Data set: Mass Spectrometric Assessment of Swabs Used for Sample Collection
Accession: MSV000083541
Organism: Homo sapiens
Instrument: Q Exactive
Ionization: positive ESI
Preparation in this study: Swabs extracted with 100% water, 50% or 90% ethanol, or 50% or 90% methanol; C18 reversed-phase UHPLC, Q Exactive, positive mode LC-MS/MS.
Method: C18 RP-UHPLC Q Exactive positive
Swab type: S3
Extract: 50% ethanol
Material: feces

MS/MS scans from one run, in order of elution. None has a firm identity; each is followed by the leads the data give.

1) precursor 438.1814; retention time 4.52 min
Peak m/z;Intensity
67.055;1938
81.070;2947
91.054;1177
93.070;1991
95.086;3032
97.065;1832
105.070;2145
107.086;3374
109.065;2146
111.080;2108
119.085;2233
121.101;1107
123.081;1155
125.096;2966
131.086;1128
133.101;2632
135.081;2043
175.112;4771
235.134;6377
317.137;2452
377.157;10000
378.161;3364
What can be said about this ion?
Tentative composition C20H30NaO9+. What was isolated is the M+1 isotope of that ion.

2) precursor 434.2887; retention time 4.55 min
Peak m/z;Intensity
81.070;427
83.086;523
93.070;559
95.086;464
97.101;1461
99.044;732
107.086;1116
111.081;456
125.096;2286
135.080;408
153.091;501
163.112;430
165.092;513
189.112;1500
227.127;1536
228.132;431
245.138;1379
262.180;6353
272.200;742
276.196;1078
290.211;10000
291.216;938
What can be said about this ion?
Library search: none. Candidate ion formulas, none certain: C25H40NO5+ (97% of fragment height). Assuming C25H40NO5+: fragments: 290.211 C18H28NO2+, 276.196 C17H26NO2+, 272.200 C18H26NO+, 262.180 C16H24NO2+, 245.138 C12H21O5+, 227.127 C12H19O4+, 189.112 C9H17O4+, 165.092 C10H13O2+, 163.112 C11H15O+, 153.091 C9H13O2+, 135.080 C9H11O+, 125.096 C8H13O+, 111.081 C7H11O+, 107.086 C8H11+, 99.044 C5H7O2+, 97.101 C7H13+, 95.086 C7H11+, 93.070 C7H9+, 83.086 C6H11+, 81.070 C6H9+.

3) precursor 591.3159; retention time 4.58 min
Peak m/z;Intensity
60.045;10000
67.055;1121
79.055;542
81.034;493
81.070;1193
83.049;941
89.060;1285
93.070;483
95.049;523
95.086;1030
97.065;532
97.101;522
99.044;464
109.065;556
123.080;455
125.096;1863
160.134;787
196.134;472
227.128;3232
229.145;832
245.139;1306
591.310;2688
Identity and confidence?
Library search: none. No confident formula. Low-mass fragments fit 160.134 C8H18NO2+, 125.096 C8H13O+, 109.065 C7H9O+, 97.101 C7H13+, 95.086 C7H11+, 95.049 C6H7O+, 89.060 C4H9O2+, 83.049 C5H7O+, 81.070 C6H9+, 79.055 C6H7+, 67.055 C5H7+, 60.045 C2H6NO+.

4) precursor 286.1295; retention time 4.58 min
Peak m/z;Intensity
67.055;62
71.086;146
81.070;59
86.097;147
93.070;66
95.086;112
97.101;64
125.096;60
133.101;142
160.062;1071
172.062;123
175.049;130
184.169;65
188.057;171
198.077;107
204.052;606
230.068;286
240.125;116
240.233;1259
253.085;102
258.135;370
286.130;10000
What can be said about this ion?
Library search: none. No confident formula. Neutral losses: CO to 258.135, C4H8 to 230.068. Low-mass fragments fit 160.062 C7H6N5+, 133.101 C10H13+, 97.101 C7H13+, 95.086 C7H11+, 93.070 C7H9+, 86.097 C5H12N+, 71.086 C5H11+.

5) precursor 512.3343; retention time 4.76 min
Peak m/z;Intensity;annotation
55.055;672;C4H7+
59.049;703;C3H7O+
69.070;367;
79.054;346;
81.070;695;C6H9+
83.086;380;
86.097;1710;C5H12N+
95.049;704;C6H7O+
95.086;876;C7H11+
97.101;844;C7H13+
104.107;8906;C5H14NO+
107.086;645;C8H11+
109.065;746;C7H9O+
109.101;388;
119.086;385;
121.101;327;
123.081;321;
125.000;803;C2H6O4P+
125.096;1183;C8H13O+
153.091;328;
184.074;10000;C5H15NO4P+
512.339;1433;precursor
Best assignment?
Tentative composition C24H51NO8P+. This spectrum alone may not be enough to confirm it.

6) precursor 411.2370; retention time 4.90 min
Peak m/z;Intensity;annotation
55.055;2430;C4H7+
67.055;3633;C5H7+
69.070;2330;C5H9+
79.055;2427;C6H7+
81.070;4949;C6H9+
83.086;3423;C6H11+
85.029;2363;C4H5O2+
93.070;5005;C7H9+
95.086;3601;C7H11+
97.101;6074;C7H13+
107.086;5981;C8H11+
109.101;2720;C8H13+
111.081;3115;C7H11O+
121.101;3945;C9H13+
123.081;2732;C8H11O+
125.096;7803;C8H13O+
135.081;2367;C9H11O+
139.076;4626;C8H11O2+
145.101;2234;C11H13+
183.102;3613;C10H15O3+
189.113;4590;C9H17O4+
411.240;10000;precursor
Identity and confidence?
Tentative composition C22H35O7+. Another ion of the same compound would help confirm this.

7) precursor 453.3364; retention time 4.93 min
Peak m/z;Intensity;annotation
55.055;773;C4H7+
69.070;809;C5H9+
81.070;1564;C6H9+
83.086;1003;C6H11+
93.070;1240;C7H9+
95.086;1741;C7H11+
97.101;988;C7H13+
105.070;1271;C8H9+
107.086;2086;C8H11+
109.101;1853;C8H13+
119.086;1307;C9H11+
121.101;1103;C9H13+
125.097;1182;C8H13O+
133.101;1031;C10H13+
135.081;817;C9H11O+
135.117;818;C10H15+
145.101;950;C11H13+
147.117;780;C11H15+
149.097;1329;C10H13O+
163.112;895;C11H15O+
435.329;2223;
453.337;10000;precursor
Annotation?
Ion formula C30H45O3+; adduct and structure open.

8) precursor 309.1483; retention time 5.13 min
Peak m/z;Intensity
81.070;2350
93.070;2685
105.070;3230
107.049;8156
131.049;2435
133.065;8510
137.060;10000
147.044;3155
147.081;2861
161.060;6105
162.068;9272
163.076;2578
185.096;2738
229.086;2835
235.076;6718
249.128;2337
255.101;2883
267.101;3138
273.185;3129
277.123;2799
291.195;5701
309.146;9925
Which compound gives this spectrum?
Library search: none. Candidate ion formulas, none certain: C20H21O3+ (90% of fragment height). Assuming C20H21O3+: fragment formulas: 277.123 C19H17O2+, 267.101 C17H15O3+, 255.101 C16H15O3+, 249.128 C18H17O+, 235.076 C16H11O2+, 229.086 C14H13O3+, 185.096 C13H13O+, 163.076 C10H11O2+, 161.060 C10H9O2+, 147.081 C10H11O+, 147.044 C9H7O2+, 137.060 C8H9O2+, 133.065 C9H9O+, 131.049 C9H7O+, 107.049 C7H7O+, 105.070 C8H9+, 93.070 C7H9+, 81.070 C6H9+. Neutral losses: CH4O to 277.123, C3H6 to 267.101, C2H4O2 to 249.128.

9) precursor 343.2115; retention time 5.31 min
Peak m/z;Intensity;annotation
55.055;2045;C4H7+
57.070;3850;C4H9+
67.055;1068;C5H7+
69.070;2917;C5H9+
79.055;867;C6H7+
81.070;1061;C6H9+
83.086;10000;C6H11+
85.101;5889;C6H13+
93.070;786;C7H9+
95.086;1876;C7H11+
97.065;1051;C6H9O+
109.101;977;C8H13+
111.081;5073;C7H11O+
113.096;4968;C7H13O+
127.112;1178;C8H15O+
129.091;826;C7H13O2+
139.076;1052;C8H11O2+
143.071;3484;C7H11O3+
157.086;1688;C8H13O3+
175.097;5156;C8H15O4+
213.113;829;C11H17O4+
343.213;3933;precursor
Identity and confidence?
Tentative composition C18H31O6+. This scan alone may not settle the call.

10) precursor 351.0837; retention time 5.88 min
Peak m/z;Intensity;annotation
67.055;201;
71.086;1016;
81.070;622;C6H9+
93.070;287;
95.086;287;
99.081;572;C6H11O+
105.034;754;C7H5O+
107.086;230;
109.102;288;
123.117;221;
125.096;212;
133.102;213;
140.038;487;
149.060;10000;C9H9O2+
150.063;238;
206.155;520;
332.223;220;
351.084;773;precursor
Best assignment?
Tentative composition C18H16NaO6+.

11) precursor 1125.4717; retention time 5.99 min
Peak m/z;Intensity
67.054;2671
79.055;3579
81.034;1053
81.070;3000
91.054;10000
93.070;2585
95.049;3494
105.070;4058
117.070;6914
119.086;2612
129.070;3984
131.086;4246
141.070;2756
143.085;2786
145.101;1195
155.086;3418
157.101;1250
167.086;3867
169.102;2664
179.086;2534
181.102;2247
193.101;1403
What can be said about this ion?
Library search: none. No confident formula. Low-mass fragments fit 169.102 C13H13+, 157.101 C12H13+, 155.086 C12H11+, 145.101 C11H13+, 143.085 C11H11+, 141.070 C11H9+, 131.086 C10H11+, 129.070 C10H9+, 119.086 C9H11+, 117.070 C9H9+, 105.070 C8H9+, 95.049 C6H7O+, 93.070 C7H9+, 91.054 C7H7+, 81.070 C6H9+, 81.034 C5H5O+, 79.055 C6H7+, 67.054 C5H7+.

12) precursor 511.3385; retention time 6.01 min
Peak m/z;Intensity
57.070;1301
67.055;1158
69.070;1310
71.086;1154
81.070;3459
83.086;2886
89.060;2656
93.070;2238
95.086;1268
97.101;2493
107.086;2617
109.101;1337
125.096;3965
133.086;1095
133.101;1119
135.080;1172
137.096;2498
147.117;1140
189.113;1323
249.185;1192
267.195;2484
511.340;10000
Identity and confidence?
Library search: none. Candidate ion formulas, none certain: C27H47N2O7+ (100% of fragment height). Low-mass fragments fit 147.117 C11H15+, 137.096 C9H13O+, 135.080 C9H11O+, 133.101 C10H13+, 133.086 C6H13O3+, 125.096 C8H13O+, 109.101 C8H13+, 107.086 C8H11+, 97.101 C7H13+, 95.086 C7H11+, 93.070 C7H9+, 89.060 C4H9O2+, 83.086 C6H11+, 81.070 C6H9+, 71.086 C5H11+, 69.070 C5H9+, 67.055 C5H7+, 57.070 C4H9+.

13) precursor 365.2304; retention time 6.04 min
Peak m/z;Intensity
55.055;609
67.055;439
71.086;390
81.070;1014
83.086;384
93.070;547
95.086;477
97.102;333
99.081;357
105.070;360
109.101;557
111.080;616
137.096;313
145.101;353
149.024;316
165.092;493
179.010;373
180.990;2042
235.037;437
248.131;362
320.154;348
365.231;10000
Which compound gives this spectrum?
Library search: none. No confident formula. Low-mass fragments fit 165.092 C10H13O2+, 145.101 C11H13+, 137.096 C9H13O+, 111.080 C7H11O+, 109.101 C8H13+, 105.070 C8H9+, 99.081 C6H11O+, 97.102 C7H13+, 95.086 C7H11+, 93.070 C7H9+, 83.086 C6H11+, 81.070 C6H9+, 71.086 C5H11+, 67.055 C5H7+, 55.055 C4H7+.

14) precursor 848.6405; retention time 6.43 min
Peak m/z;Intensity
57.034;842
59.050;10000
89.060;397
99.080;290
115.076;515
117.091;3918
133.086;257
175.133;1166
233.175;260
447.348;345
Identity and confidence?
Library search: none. No confident formula. Low-mass fragments fit 117.091 C6H13O2+, 115.076 C6H11O2+, 59.050 C3H7O+, 57.034 C3H5O+.

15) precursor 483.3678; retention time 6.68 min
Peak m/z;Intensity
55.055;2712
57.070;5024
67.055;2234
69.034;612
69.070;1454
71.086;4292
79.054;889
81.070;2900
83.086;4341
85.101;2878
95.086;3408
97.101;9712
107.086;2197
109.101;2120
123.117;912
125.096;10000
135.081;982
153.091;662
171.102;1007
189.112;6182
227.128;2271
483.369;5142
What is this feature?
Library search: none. Candidate ion formulas, none certain: C28H51O6+ (100% of fragment height). Top candidate: [M+H]+ of C28H50O6. Assuming C28H51O6+: peaks explained: 227.128 C12H19O4+, 189.112 C9H17O4+, 171.102 C9H15O3+, 153.091 C9H13O2+, 135.081 C9H11O+, 125.096 C8H13O+, 123.117 C9H15+, 109.101 C8H13+, 107.086 C8H11+, 97.101 C7H13+, 95.086 C7H11+, 85.101 C6H13+, 83.086 C6H11+, 81.070 C6H9+, 79.054 C6H7+, 71.086 C5H11+, 69.070 C5H9+, 69.034 C4H5O+, 67.055 C5H7+, 57.070 C4H9+, 55.055 C4H7+.

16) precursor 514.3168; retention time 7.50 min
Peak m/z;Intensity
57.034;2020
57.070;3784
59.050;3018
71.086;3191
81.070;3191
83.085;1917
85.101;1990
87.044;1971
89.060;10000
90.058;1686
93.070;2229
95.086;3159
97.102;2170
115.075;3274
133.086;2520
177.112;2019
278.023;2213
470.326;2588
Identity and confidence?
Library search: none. Candidate ion formulas, none certain: C30H44NO6+ (96% of fragment height). Assuming C30H44NO6+: peaks explained: 470.326 C29H44NO4+, 115.075 C6H11O2+, 97.102 C7H13+, 95.086 C7H11+, 93.070 C7H9+, 87.044 C4H7O2+, 85.101 C6H13+, 83.085 C6H11+, 81.070 C6H9+, 71.086 C5H11+, 59.050 C3H7O+, 57.070 C4H9+, 57.034 C3H5O+.

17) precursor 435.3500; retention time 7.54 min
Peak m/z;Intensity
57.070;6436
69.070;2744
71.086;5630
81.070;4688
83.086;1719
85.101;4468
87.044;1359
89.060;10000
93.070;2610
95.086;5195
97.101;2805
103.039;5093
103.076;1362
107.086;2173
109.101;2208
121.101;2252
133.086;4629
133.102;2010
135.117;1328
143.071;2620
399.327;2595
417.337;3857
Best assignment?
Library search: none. No confident formula. Low-mass fragments fit 143.071 C7H11O3+, 135.117 C10H15+, 133.102 C10H13+, 133.086 C6H13O3+, 121.101 C9H13+, 109.101 C8H13+, 107.086 C8H11+, 103.076 C5H11O2+, 103.039 C4H7O3+, 97.101 C7H13+, 95.086 C7H11+, 93.070 C7H9+, 89.060 C4H9O2+, 87.044 C4H7O2+, 85.101 C6H13+, 83.086 C6H11+, 81.070 C6H9+, 71.086 C5H11+, 69.070 C5H9+, 57.070 C4H9+.

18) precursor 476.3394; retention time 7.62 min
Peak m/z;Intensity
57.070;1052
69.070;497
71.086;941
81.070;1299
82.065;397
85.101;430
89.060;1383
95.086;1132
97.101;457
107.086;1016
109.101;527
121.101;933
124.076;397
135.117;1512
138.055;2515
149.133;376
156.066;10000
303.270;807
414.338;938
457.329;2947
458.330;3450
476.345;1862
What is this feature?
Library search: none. Candidate ion formulas, none certain: C25H50NO5S+ (89% of fragment height). Top candidate: [M+H]+ of C25H49NO5S. Assuming C25H50NO5S+: fragment formulas: 458.330 C25H48NO4S+, 414.338 C24H48NO2S+, 156.066 C7H10NO3+, 138.055 C7H8NO2+, 135.117 C10H15+, 121.101 C9H13+, 109.101 C8H13+, 107.086 C8H11+, 97.101 C7H13+, 95.086 C7H11+, 85.101 C6H13+, 81.070 C6H9+, 71.086 C5H11+, 69.070 C5H9+, 57.070 C4H9+. Neutral losses: H2O to 458.330.

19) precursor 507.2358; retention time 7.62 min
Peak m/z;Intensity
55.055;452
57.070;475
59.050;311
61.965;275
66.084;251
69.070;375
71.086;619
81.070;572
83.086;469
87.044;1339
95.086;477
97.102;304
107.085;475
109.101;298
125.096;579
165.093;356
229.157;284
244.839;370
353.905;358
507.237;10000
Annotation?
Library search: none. Candidate ion formulas, none certain: C28H36NaO7+ (77% of fragment height). Top candidate: [M+Na]+ of C28H36O7. Assuming C28H36NaO7+: assigned ions: 229.157 C14H22NaO+, 125.096 C8H13O+, 109.101 C8H13+, 107.085 C8H11+, 97.102 C7H13+, 95.086 C7H11+, 87.044 C4H7O2+, 83.086 C6H11+, 81.070 C6H9+, 71.086 C5H11+, 69.070 C5H9+, 59.050 C3H7O+, 57.070 C4H9+, 55.055 C4H7+.

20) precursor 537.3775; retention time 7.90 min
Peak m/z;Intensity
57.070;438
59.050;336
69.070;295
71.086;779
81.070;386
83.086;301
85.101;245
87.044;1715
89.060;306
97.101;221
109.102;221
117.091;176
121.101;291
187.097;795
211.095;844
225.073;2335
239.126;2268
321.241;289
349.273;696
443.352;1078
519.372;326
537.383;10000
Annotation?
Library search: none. No confident formula. Low-mass fragments fit 121.101 C9H13+, 109.102 C8H13+, 97.101 C7H13+, 89.060 C4H9O2+, 87.044 C4H7O2+, 85.101 C6H13+, 83.086 C6H11+, 81.070 C6H9+, 71.086 C5H11+, 69.070 C5H9+, 59.050 C3H7O+, 57.070 C4H9+.

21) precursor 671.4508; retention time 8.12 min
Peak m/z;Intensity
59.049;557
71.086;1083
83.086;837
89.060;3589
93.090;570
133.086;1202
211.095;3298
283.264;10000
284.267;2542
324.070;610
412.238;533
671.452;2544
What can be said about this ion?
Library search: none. No confident formula. Low-mass fragments fit 133.086 C6H13O3+, 89.060 C4H9O2+, 83.086 C6H11+, 71.086 C5H11+, 59.049 C3H7O+.

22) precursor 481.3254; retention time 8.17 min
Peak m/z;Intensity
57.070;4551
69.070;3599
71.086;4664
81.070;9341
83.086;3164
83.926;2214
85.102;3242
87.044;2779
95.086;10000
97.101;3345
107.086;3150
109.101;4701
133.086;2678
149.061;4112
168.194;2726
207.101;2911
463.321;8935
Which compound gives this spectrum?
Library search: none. No confident formula. Low-mass fragments fit 133.086 C6H13O3+, 109.101 C8H13+, 107.086 C8H11+, 97.101 C7H13+, 95.086 C7H11+, 87.044 C4H7O2+, 85.102 C6H13+, 83.086 C6H11+, 81.070 C6H9+, 71.086 C5H11+, 69.070 C5H9+, 57.070 C4H9+.
